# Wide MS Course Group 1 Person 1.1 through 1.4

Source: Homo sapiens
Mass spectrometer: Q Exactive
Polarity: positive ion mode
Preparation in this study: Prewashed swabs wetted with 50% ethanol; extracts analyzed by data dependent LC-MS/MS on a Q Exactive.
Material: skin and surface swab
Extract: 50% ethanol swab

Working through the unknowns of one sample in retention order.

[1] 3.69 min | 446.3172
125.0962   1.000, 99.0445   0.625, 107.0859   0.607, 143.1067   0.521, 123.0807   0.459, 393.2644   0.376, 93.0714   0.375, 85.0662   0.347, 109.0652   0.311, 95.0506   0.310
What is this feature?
Low-mass fragments fit 143.1067 C8H15O2+, 125.0962 C8H13O+, 109.0652 C7H9O+, 107.0859 C8H11+, 99.0445 C5H7O2+.

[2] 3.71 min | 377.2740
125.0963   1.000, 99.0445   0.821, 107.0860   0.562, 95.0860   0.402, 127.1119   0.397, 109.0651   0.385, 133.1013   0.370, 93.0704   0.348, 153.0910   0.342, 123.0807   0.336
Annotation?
Low-mass fragments fit 133.1013 C10H13+, 127.1119 C8H15O+, 125.0963 C8H13O+, 109.0651 C7H9O+, 107.0860 C8H11+, 99.0445 C5H7O2+, 95.0860 C7H11+, 93.0704 C7H9+.

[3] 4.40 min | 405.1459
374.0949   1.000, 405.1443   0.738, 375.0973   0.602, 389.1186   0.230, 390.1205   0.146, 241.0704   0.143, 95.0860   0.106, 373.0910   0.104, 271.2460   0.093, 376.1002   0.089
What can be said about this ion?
Low-mass fragments fit 95.0860 C7H11+.

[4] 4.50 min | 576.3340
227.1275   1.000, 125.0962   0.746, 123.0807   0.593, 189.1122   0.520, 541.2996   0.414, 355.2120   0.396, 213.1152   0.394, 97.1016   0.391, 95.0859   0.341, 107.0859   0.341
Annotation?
Low-mass fragments fit 125.0962 C8H13O+, 107.0859 C8H11+, 97.1016 C7H13+, 95.0859 C7H11+. Ranked ion formulas (unconfirmed): C32H50NO6S+ (92% of fragment height).

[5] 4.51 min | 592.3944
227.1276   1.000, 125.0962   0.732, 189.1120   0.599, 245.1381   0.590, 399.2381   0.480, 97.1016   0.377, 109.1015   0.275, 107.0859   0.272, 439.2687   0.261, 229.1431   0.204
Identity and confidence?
Low-mass fragments fit 125.0962 C8H13O+, 109.1015 C8H13+, 107.0859 C8H11+, 97.1016 C7H13+. Ranked ion formulas (unconfirmed): C32H54N3O7+ (89% of fragment height).

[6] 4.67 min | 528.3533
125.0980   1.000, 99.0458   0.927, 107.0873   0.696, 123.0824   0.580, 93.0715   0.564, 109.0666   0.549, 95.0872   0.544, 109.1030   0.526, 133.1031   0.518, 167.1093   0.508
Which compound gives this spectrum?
Unassigned.

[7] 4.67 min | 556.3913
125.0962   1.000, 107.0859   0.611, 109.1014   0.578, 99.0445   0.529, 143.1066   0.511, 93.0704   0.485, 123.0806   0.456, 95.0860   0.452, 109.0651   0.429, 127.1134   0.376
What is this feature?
Low-mass fragments fit 143.1066 C8H15O2+, 125.0962 C8H13O+, 109.1014 C8H13+, 109.0651 C7H9O+, 107.0859 C8H11+, 99.0445 C5H7O2+, 95.0860 C7H11+, 93.0704 C7H9+.

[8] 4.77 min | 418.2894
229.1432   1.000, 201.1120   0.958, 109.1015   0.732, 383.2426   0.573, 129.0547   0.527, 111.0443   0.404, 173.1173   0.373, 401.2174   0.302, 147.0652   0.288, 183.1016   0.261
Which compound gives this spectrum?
Low-mass fragments fit 173.1173 C9H17O3+, 147.0652 C6H11O4+, 129.0547 C6H9O3+, 111.0443 C6H7O2+, 109.1015 C8H13+.

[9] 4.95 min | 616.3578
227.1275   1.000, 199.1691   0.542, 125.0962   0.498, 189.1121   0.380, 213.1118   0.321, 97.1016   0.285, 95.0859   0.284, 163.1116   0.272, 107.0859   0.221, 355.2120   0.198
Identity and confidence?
Low-mass fragments fit 163.1116 C11H15O+, 125.0962 C8H13O+, 107.0859 C8H11+, 97.1016 C7H13+, 95.0859 C7H11+.

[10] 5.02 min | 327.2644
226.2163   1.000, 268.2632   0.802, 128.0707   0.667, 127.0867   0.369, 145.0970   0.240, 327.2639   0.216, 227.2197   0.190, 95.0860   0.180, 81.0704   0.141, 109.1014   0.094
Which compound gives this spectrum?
Likely formula C18H34N2O3 ([M+H]+, ion C18H35N2O3+).
Assigned peaks: 327.2639: C18H35N2O3+ (precursor) | 268.2632: C17H34NO+ | 226.2163: C14H28NO+ | 145.0970: C6H13N2O2+ | 128.0707: C6H10NO2+ | 127.0867: C6H11N2O+ | 109.1014: C8H13+ | 95.0860: C7H11+ | 81.0704: C6H9+

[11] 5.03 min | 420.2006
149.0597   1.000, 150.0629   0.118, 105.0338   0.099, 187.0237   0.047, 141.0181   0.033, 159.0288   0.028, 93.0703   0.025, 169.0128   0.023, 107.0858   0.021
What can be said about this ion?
Likely 2-[2-[2-(2-benzoyloxyethoxy)ethoxy]ethoxy]ethyl benzoate, O=C(OCCOCCOCCOCCOC(=O)c1ccccc1)c1ccccc1 (C22H26O7, [M+NH4]+). Class: Benzene and substituted derivatives.
Assigned peaks: 187.0237: C7H7O6+ | 149.0597: C9H9O2+ (*CCOC(=O)c1ccccc1) | 105.0338: C7H5O+ benzoyl
Possible structures for C22H26O7 [M+NH4]+ (probability): 0.71 2-[2-[2-(2-benzoyloxyethoxy)ethoxy]ethoxy]ethyl benzoate, O=C(OCCOCCOCCOCCOC(=O)c1ccccc1)c1ccccc1 | 0.29 something else

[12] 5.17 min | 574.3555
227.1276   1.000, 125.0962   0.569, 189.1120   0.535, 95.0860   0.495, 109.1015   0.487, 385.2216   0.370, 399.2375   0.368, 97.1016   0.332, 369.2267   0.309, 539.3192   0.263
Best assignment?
Precursor loses H2O + NH3 to 539.3192. Low-mass fragments fit 125.0962 C8H13O+, 109.1015 C8H13+, 97.1016 C7H13+, 95.0860 C7H11+.

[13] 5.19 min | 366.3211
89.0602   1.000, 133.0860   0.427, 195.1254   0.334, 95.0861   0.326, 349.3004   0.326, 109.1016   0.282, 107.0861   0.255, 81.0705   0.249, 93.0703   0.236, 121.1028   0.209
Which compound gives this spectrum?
Best ion formula, uncertain: C19H44NO5+.
Assigned peaks: 109.1016: C8H13+ | 107.0861: C8H11+ | 95.0861: C7H11+ | 93.0703: C7H9+ | 81.0705: C6H9+

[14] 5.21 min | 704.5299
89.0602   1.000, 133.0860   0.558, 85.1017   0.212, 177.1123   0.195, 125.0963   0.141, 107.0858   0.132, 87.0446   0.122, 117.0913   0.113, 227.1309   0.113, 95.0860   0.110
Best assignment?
Ranked ion formulas (unconfirmed): C38H74NO10+ (100% of fragment height). Under C38H74NO10+: fragment formulas: 125.0963 C8H13O+, 117.0913 C6H13O2+, 107.0858 C8H11+, 95.0860 C7H11+, 87.0446 C4H7O2+, 85.1017 C6H13+.

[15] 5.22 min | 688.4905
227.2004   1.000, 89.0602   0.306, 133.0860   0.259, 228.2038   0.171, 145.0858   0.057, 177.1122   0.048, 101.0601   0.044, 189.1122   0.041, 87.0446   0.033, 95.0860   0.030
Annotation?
Ranked ion formulas (unconfirmed): C37H71NO8P+ (87% of fragment height). If right, neutral C37H70NO8P, [M+H]+. Under C37H71NO8P+: assigned ions: 227.2004 C14H27O2+, 189.1122 C9H17O4+, 145.0858 C7H13O3+, 101.0601 C5H9O2+.

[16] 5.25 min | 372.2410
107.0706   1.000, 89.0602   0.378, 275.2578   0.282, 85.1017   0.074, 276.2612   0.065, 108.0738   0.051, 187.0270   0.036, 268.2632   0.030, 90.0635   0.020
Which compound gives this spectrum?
[M+NH4]+ of C16H34O6S; probably 2-(2-dodecoxyethoxy)ethyl hydrogen sulfate, CCCCCCCCCCCCOCCOCCOS(=O)(=O)O or a near isomer. Class: Organic sulfuric acids and derivatives.
Assigned peaks: 275.2578: C16H35O3+ | 107.0706: C4H11O3+ | 89.0602: C4H9O2+ | 85.1017: C6H13+
Possible structures for C16H34O6S [M+NH4]+ (probability): 0.75 2-(2-dodecoxyethoxy)ethyl hydrogen sulfate, CCCCCCCCCCCCOCCOCCOS(=O)(=O)O | 0.25 something else

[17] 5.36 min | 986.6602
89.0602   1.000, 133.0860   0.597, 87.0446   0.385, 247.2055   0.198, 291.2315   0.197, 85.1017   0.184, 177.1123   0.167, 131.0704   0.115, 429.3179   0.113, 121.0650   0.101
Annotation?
[M+NH4]+ of C49H92O18; best candidate, uncertain: CCCCCCCCCc1ccc(OCCOCCOCCOCCOCCOCCOCCOCCOCCOCCOCCOCCOCCOCCOCCOCCOCCO)cc1.
Assigned peaks: 291.2315: C19H31O2+ | 247.2055: C17H27O+ | 177.1123: C8H17O4+ | 133.0860: C6H13O3+ | 131.0704: C6H11O3+ | 121.0650: C8H9O+ | 89.0602: C4H9O2+ | 87.0446: C4H7O2+ | 85.1017: C6H13+
Possible structures for C49H92O18 [M+NH4]+ (probability): 0.60 CCCCCCCCCc1ccc(OCCOCCOCCOCCOCCOCCOCCOCCOCCOCCOCCOCCOCCOCCOCCOCCOCCO)cc1 | 0.40 something else

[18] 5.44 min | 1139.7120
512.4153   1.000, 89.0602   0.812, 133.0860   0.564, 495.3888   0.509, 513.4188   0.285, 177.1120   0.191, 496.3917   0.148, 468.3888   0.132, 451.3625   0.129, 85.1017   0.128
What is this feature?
Low-mass fragments fit 133.0860 C6H13O3+, 89.0602 C4H9O2+, 85.1017 C6H13+. Commonly read as 133.0860 (polyethylene glycol unit), 89.0602 (polyethylene glycol unit), though other structures fit.

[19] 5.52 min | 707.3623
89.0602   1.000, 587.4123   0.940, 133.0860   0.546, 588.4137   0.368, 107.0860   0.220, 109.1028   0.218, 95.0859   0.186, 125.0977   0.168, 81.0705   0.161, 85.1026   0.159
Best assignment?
Low-mass fragments fit 133.0860 C6H13O3+, 107.0860 C8H11+, 95.0859 C7H11+, 89.0602 C4H9O2+, 81.0705 C6H9+. Commonly read as 133.0860 (polyethylene glycol unit), 89.0602 (polyethylene glycol unit), though other structures fit.

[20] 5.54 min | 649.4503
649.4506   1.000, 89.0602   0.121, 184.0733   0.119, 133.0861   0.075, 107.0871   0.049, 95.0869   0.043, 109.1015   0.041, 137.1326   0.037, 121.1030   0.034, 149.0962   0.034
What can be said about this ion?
Low-mass fragments fit 149.0962 C10H13O+, 137.1326 C10H17+, 133.0861 C6H13O3+, 109.1015 C8H13+, 89.0602 C4H9O2+. Commonly read as 133.0861 (polyethylene glycol unit), 89.0602 (polyethylene glycol unit), though other structures fit.

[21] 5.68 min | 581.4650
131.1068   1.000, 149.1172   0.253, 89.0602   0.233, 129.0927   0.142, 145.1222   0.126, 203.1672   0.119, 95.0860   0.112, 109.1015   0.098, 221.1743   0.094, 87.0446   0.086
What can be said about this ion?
Low-mass fragments fit 149.1172 C7H17O3+, 145.1222 C8H17O2+, 131.1068 C7H15O2+, 109.1015 C8H13+, 95.0860 C7H11+, 89.0602 C4H9O2+, 87.0446 C4H7O2+. Commonly read as 89.0602 (polyethylene glycol unit), though other structures fit.

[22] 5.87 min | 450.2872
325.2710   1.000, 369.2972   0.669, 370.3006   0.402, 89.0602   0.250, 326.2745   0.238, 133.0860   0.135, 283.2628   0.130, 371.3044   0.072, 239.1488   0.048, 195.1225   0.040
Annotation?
Low-mass fragments fit 133.0860 C6H13O3+, 89.0602 C4H9O2+. Commonly read as 89.0602 (polyethylene glycol unit), though other structures fit.

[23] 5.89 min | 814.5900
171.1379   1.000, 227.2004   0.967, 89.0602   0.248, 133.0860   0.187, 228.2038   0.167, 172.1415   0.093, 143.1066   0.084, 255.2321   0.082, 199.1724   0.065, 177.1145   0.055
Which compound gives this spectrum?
Likely formula C41H80O14 ([M+NH4]+, ion C41H84NO14+).
Assigned peaks: 255.2321: C16H31O2+ | 227.2004: C14H27O2+ | 171.1379: C10H19O2+ | 143.1066: C8H15O2+ | 133.0860: C6H13O3+ | 89.0602: C4H9O2+
Possible structures for C41H80O14 [M+NH4]+ (probability): 0.30 CCCCCCCCCCCC(=O)OCCOCCOCCOCCOCCOCCOCCOCCOCCOCCOCCOC(=O)CCCCCC | 0.06 CCCCCCCCCCC(=O)OCCOCCOCCOCCOCCOCCOCCOCCOCCOCCOCCOC(=O)CCCCCCC (in silico) | 0.64 something else

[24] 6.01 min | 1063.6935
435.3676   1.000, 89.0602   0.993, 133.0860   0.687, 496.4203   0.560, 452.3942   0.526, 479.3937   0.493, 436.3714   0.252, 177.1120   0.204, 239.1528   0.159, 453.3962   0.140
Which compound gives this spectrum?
Low-mass fragments fit 133.0860 C6H13O3+, 89.0602 C4H9O2+. Commonly read as 133.0860 (polyethylene glycol unit), 89.0602 (polyethylene glycol unit), though other structures fit.

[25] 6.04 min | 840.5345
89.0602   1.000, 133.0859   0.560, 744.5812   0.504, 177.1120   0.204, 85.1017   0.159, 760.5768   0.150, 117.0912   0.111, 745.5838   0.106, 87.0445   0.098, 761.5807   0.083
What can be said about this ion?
[M+NH4]+ of C38H78O16S; a weak lead is CCCCCCCCCCCCCCOCCOCCOCCOCCOCCOCCOCCOCCOCCOCCOCCOCCOS(=O)(=O)O or something close to it.
Assigned peaks: 177.1120: C8H17O4+ | 133.0859: C6H13O3+ | 117.0912: C6H13O2+ | 89.0602: C4H9O2+ | 87.0445: C4H7O2+ | 85.1017: C6H13+
Possible structures for C38H78O16S [M+NH4]+ (probability): 0.62 CCCCCCCCCCCCCCOCCOCCOCCOCCOCCOCCOCCOCCOCCOCCOCCOCCOS(=O)(=O)O | 0.38 something else

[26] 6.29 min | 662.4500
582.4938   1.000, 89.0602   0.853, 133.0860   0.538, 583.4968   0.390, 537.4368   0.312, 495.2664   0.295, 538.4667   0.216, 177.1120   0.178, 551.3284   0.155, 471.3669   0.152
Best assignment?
Precursor loses SO3 to 582.4938. Low-mass fragments fit 133.0860 C6H13O3+, 89.0602 C4H9O2+. Commonly read as 133.0860 (polyethylene glycol unit), 89.0602 (polyethylene glycol unit), though other structures fit.

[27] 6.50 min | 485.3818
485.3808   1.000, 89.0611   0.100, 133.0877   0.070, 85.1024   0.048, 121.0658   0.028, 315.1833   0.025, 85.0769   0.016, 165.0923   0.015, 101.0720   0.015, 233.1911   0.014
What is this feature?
Ion formula C26H54NaO6+; adduct and structure open. Another ion of the same compound would help confirm this.

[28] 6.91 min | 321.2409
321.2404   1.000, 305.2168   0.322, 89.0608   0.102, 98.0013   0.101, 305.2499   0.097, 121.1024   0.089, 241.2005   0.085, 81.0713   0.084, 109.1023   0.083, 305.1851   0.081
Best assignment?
Best ion formula, uncertain: C18H34NaO3+. The call may need more than this one scan.

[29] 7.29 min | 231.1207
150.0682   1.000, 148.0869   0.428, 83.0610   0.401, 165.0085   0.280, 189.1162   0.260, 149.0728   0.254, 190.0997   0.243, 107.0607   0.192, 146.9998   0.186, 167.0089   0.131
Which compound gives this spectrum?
Low-mass fragments fit 148.0869 C8H10N3+, 107.0607 C6H7N2+, 83.0610 C4H7N2+.

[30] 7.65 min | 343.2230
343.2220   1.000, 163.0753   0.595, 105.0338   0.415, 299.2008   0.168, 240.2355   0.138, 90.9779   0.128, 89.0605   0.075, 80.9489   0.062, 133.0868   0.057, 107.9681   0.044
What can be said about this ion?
Ranked ion formulas (unconfirmed): C17H31N2O5+ (32% of fragment height).

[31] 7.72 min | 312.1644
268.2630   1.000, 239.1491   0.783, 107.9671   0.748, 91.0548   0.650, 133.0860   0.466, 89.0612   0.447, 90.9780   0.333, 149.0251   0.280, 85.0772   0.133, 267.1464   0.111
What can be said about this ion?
Low-mass fragments fit 133.0860 C6H13O3+, 91.0548 C7H7+. Commonly read as 133.0860 (polyethylene glycol unit), 91.0548 (benzyl or tropylium), though other structures fit.
